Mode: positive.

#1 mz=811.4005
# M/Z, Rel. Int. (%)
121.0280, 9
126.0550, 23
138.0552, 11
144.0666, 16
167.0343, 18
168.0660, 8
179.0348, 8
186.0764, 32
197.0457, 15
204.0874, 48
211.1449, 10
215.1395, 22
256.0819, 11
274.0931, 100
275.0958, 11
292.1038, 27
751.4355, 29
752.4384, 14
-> Small ions: 168.0660 C8H10NO3+, 138.0552 C7H8NO2+. No formula scored well. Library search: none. tR 188 s.

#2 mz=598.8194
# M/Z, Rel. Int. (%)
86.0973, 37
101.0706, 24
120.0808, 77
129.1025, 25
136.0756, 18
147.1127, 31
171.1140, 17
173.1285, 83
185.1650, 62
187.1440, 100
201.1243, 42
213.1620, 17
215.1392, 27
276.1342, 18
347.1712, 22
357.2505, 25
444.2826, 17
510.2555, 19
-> Small ions: 101.0706 C4H9N2O+, 86.0973 C5H12N+. Possible markers: 86.0973 (leucine or isoleucine immonium). No formula scored well. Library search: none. tR 207 s.

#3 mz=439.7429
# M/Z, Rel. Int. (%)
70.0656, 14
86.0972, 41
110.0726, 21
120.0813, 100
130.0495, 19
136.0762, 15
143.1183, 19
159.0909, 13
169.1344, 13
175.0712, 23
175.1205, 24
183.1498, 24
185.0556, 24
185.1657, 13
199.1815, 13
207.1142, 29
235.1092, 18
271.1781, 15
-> Small ions: 169.1344 C9H17N2O+, 159.0909 C10H11N2+, 143.1183 C7H15N2O+, 130.0495 C5H8NO3+, 86.0972 C5H12N+, 70.0656 C4H8N+. Possible markers: 86.0972 (leucine or isoleucine immonium). No formula scored well. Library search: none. tR 214 s.

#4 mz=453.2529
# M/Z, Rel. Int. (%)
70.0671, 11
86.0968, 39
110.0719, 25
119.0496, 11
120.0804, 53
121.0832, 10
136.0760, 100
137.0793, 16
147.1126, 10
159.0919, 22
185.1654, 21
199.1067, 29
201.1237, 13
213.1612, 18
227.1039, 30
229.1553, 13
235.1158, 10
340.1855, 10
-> Small ions: 159.0919 C10H11N2+, 86.0968 C5H12N+. Possible markers: 159.0919 (tryptophan immonium), 86.0968 (leucine or isoleucine immonium). No formula scored well. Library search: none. tR 219 s.

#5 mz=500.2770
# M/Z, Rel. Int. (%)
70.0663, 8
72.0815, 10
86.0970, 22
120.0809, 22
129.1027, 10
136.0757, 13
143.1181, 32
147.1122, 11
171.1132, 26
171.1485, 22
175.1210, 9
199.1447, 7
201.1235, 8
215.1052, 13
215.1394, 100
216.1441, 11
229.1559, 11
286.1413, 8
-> Small ions: 86.0970 C5H12N+, 72.0815 C4H10N+. Possible markers: 86.0970 (leucine or isoleucine immonium). No formula scored well. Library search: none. tR 206 s.

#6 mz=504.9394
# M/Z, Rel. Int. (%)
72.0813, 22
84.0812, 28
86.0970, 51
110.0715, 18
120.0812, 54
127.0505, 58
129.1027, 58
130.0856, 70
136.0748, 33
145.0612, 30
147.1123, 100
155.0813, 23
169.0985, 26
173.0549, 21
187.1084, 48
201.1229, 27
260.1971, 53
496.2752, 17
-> Small ions: 173.0549 C6H9N2O4+, 86.0970 C5H12N+, 84.0812 C5H10N+, 72.0813 C4H10N+. Possible markers: 86.0970 (leucine or isoleucine immonium), 84.0812 (lysine or pipecolate immonium). No formula scored well. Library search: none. tR 201 s.

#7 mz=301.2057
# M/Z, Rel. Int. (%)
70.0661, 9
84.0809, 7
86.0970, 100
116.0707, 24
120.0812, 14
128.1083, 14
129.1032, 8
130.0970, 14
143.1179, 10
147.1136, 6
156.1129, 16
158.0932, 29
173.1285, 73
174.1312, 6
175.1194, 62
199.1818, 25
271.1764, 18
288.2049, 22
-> Small ions: 130.0970 C5H12N3O+, 86.0970 C5H12N+, 84.0809 C5H10N+, 70.0661 C4H8N+. Possible markers: 86.0970 (leucine or isoleucine immonium). No formula scored well. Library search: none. tR 187 s.

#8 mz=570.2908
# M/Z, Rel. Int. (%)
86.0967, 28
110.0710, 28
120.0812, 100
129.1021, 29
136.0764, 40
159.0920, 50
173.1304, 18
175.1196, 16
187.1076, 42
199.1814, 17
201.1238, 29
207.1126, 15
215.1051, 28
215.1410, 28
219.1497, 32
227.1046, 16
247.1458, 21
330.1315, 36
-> C29H40N5O7+; most likely C29H39N5O7 as [M+H]+. No structure assigned. Estimated probability 0.83. tR 207 s.
Ranked candidates for C29H39N5O7 [M+H]+: DADLE, CC(C)CC(NC(=O)C(Cc1ccccc1)NC(=O)CNC(=O)C(C)NC(=O)C(N)Cc1ccc(O)cc1)C(=O)O 23% | none of these 77%
Assigned peaks: 86.0967 C5H12N+ | 110.0710 C5H8N3+ | 159.0920 C10H11N2+ | 187.1076 C8H15N2O3+ | 199.1814 C11H23N2O+ | 201.1238 C9H17N2O3+ | 207.1126 C11H15N2O2+ | 215.1051 C12H13N3O+• | 215.1410 C13H17N3+• | 219.1497 C13H19N2O+ | 227.1046 C13H13N3O+•

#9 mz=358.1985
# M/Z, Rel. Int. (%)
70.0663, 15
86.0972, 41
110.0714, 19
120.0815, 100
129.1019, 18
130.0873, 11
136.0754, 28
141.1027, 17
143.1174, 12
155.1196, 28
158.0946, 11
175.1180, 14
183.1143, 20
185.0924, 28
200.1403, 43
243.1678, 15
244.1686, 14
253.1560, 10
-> Tentative composition C16H28N3O6+. A better scan would help confirm this. Estimated probability 0.60. tR 173 s.
Assigned peaks: 86.0972 C5H12N+ | 110.0714 C5H8N3+ | 130.0873 C6H12NO2+ | 141.1027 C7H13N2O+ | 143.1174 C7H15N2O+ | 185.0924 C8H13N2O3+ | 200.1403 C9H18N3O2+ | 253.1560 C13H21N2O3+

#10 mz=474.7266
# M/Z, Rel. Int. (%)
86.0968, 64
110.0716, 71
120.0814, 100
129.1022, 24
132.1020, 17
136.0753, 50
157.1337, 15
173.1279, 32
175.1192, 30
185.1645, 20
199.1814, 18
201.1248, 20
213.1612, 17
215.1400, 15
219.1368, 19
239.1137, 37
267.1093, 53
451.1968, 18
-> Small ions: 86.0968 C5H12N+. Possible markers: 86.0968 (leucine or isoleucine immonium). No formula scored well. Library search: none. tR 180 s.

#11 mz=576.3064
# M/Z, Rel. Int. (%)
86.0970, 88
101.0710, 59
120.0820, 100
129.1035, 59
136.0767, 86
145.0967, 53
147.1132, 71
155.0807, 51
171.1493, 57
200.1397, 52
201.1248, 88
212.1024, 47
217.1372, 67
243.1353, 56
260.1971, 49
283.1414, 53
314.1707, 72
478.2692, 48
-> C25H46N5O8S+; most likely C25H45N5O8S as [M+H]+. No structure assigned. Likely class: Carboxylic acids and derivatives. A better scan would help confirm this. Estimated probability 0.90. tR 205 s.
Ranked candidates for C25H45N5O8S [M+H]+: CSCCC(NC(=O)C(CC(C)C)NC(=O)C(CC(=O)O)NC(=O)C(NC(=O)C(N)C(C)C)C(C)C)C(=O)O (in silico) 8% | CCC(C)C(NC(=O)C(CC(=O)O)NC(=O)C(NC(=O)C(N)C(C)C)C(C)C)C(=O)NC(CCSC)C(=O)O (in silico) 5% | none of these 87%
Assigned peaks: 86.0970 C5H12N+ | 101.0710 C4H9N2O+ | 145.0967 C6H13N2O2+ | 155.0807 C7H11N2O2+ | 171.1493 C9H19N2O+ | 200.1397 C9H18N3O2+ | 201.1248 C12H15N3+• | 212.1024 C9H14N3O3+ | 217.1372 C10H21N2OS+ | 243.1353 C11H19N2O4+ | 260.1971 C12H26N3O3+ | 314.1707 C14H24N3O5+ | 478.2692 C20H40N5O6S+ loss of C5H6O2

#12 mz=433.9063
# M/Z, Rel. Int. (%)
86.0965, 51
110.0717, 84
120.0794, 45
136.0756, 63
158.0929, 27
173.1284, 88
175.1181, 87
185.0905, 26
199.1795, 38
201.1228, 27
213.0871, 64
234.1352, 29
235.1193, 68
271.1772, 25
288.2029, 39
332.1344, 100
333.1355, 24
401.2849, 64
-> Small ions: 86.0965 C5H12N+. Possible markers: 86.0965 (leucine or isoleucine immonium). No formula scored well. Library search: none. tR 226 s.

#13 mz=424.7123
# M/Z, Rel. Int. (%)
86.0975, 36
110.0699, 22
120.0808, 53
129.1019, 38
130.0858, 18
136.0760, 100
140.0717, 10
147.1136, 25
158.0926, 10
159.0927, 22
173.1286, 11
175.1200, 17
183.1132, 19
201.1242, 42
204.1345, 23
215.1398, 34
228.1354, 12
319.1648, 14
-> No formula scored well. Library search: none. tR 178 s.

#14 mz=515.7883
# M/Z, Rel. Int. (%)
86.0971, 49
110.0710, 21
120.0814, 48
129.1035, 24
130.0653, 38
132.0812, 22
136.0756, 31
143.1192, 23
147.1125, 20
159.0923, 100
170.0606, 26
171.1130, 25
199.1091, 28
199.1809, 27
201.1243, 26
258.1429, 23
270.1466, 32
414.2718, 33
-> Small ions: 132.0812 C9H10N+, 130.0653 C9H8N+, 86.0971 C5H12N+. Possible markers: 130.0653 (indole methylene), 86.0971 (leucine or isoleucine immonium). No formula scored well. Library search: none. tR 202 s.

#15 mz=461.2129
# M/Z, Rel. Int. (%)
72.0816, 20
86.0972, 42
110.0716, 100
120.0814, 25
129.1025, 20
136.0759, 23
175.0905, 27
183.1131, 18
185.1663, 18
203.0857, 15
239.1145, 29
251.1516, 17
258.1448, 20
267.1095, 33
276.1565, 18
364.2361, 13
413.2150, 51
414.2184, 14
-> Small ions: 86.0972 C5H12N+, 72.0816 C4H10N+. Possible markers: 86.0972 (leucine or isoleucine immonium). No formula scored well. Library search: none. tR 179 s.

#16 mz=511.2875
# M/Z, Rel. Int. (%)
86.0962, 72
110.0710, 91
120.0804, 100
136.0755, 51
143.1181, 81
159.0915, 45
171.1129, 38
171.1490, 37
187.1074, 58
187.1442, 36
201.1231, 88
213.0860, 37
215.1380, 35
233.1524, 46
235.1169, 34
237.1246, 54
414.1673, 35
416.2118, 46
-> Tentative composition C23H39N6O7+. This spectrum alone may not be enough to confirm it. Estimated probability 0.61. tR 230 s.
Assigned peaks: 86.0962 C5H12N+ | 110.0710 C5H8N3+ | 143.1181 C7H15N2O+ | 159.0915 C10H11N2+ | 171.1129 C8H15N2O2+ | 171.1490 C9H19N2O+ | 187.1074 C8H15N2O3+ | 187.1442 C9H19N2O2+ | 201.1231 C9H17N2O3+ | 213.0860 C9H13N2O4+ | 215.1380 C10H19N2O3+ | 235.1169 C10H19O6+ | 237.1246 C12H17N2O3+ | 416.2118 C17H30N5O7+ loss of C6H9N

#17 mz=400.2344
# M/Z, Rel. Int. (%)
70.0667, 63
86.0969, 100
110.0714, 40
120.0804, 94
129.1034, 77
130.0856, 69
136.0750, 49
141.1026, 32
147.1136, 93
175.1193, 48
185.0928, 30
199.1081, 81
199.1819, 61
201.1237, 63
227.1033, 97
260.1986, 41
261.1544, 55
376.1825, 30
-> Small ions: 141.1026 C7H13N2O+, 86.0969 C5H12N+. Possible markers: 86.0969 (leucine or isoleucine immonium). No formula scored well. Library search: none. tR 174 s.

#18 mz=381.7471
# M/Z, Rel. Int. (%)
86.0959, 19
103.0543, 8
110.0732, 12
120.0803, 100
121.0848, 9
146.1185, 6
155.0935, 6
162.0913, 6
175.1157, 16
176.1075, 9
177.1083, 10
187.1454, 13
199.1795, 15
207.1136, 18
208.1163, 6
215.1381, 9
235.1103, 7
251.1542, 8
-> Small ions: 146.1185 C7H16NO2+, 103.0543 C8H7+, 86.0959 C5H12N+. Possible markers: 86.0959 (leucine or isoleucine immonium). No formula scored well. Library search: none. tR 227 s.

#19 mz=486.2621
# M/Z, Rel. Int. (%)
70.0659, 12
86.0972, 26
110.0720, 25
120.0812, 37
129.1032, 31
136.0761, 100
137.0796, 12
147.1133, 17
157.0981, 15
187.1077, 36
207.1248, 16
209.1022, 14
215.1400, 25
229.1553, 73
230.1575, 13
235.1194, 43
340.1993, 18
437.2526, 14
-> Small ions: 86.0972 C5H12N+, 70.0659 C4H8N+. Possible markers: 86.0972 (leucine or isoleucine immonium). No formula scored well. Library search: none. tR 205 s.

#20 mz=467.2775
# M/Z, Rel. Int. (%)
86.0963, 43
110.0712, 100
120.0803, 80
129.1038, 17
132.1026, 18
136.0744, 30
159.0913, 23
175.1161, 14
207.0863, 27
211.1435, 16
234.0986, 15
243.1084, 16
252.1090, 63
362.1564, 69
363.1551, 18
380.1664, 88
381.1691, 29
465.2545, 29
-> Small ions: 159.0913 C10H11N2+, 132.1026 C6H14NO2+, 86.0963 C5H12N+. Possible markers: 159.0913 (tryptophan immonium), 86.0963 (leucine or isoleucine immonium). No formula scored well. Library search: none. tR 229 s.

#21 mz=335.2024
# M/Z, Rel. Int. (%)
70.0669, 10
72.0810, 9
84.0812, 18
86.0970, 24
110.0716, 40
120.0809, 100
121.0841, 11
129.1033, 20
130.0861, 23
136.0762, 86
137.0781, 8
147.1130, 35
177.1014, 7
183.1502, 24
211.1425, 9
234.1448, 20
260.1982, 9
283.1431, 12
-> Small ions: 86.0970 C5H12N+, 84.0812 C5H10N+, 72.0810 C4H10N+. Possible markers: 86.0970 (leucine or isoleucine immonium), 84.0812 (lysine or pipecolate immonium). No formula scored well. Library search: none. tR 191 s.

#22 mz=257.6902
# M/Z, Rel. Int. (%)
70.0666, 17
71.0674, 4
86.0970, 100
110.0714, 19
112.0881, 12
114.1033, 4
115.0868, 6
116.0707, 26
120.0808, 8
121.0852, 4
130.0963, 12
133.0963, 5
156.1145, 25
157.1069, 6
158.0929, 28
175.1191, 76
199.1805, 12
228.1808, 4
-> No formula scored well. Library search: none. tR 174 s.

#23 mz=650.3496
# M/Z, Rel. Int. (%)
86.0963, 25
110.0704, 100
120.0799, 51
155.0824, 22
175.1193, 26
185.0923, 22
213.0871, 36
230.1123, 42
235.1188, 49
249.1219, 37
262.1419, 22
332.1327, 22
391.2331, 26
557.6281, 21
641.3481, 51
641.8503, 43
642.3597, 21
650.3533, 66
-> Small ions: 110.0704 C5H8N3+, 86.0963 C5H12N+. Possible markers: 110.0704 (histidine immonium), 86.0963 (leucine or isoleucine immonium). No formula scored well. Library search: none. tR 227 s.

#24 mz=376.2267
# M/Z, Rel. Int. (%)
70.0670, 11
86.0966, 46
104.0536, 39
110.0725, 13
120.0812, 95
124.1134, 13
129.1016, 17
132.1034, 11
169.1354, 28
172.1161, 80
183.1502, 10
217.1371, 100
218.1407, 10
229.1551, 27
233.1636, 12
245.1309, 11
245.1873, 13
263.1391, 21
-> [M+H]+ of C17H33N3O4S; a weak lead is Met-Leu-Leu, CSCCC(N)C(=O)NC(CC(C)C)C(=O)NC(CC(C)C)C(=O)O or something close to it. A better scan would help confirm this. Estimated probability 0.52. tR 207 s.
Assigned peaks: 86.0966 C5H12N+ | 104.0536 C4H10NS+ | 172.1161 C9H18NS+ | 183.1502 C10H19N2O+ | 217.1371 C10H21N2OS+ | 229.1551 C11H21N2O3+ | 233.1636 C14H21N2O+ | 245.1309 C11H21N2O2S+ | 245.1873 C12H25N2O3+

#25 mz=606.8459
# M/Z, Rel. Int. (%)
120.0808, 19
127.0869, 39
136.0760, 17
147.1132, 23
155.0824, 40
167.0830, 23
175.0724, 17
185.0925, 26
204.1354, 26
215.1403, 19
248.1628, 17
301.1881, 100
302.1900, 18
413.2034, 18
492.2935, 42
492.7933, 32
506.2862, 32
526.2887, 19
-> Small ions: 127.0869 C6H11N2O+. No formula scored well. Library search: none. tR 200 s.

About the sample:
Sample origin: Mus musculus
MS platform: impact
Study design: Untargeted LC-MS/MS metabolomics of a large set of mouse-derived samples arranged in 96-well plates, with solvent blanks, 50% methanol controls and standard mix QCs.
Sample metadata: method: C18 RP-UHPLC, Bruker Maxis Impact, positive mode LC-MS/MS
Keywords: GNPS, Metabolomics, mus musculus
MassIVE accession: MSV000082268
